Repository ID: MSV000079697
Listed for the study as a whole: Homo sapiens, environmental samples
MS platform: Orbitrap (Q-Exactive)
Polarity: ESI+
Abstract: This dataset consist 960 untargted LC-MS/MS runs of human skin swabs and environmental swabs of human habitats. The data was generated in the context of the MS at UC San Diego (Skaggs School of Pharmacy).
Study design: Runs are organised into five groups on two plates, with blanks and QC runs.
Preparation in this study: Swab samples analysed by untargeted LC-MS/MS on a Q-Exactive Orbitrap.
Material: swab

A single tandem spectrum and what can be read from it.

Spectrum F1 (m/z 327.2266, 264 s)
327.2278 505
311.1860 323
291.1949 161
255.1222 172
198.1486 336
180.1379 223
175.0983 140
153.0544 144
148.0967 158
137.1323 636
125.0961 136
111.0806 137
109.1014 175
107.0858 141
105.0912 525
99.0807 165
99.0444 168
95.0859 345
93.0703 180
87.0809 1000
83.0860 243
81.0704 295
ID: Low-mass fragments fit 148.0967 C6H14NO3+, 137.1323 C10H17+, 109.1014 C8H13+, 107.0858 C8H11+, 105.0912 C5H13O2+, 99.0807 C6H11O+, 99.0444 C5H7O2+, 95.0859 C7H11+, 93.0703 C7H9+, 87.0809 C5H11O+, 83.0860 C6H11+, 81.0704 C6H9+. Candidate ion formulas, none certain: C17H31N2O4+ (score 0.29, explains 83%).
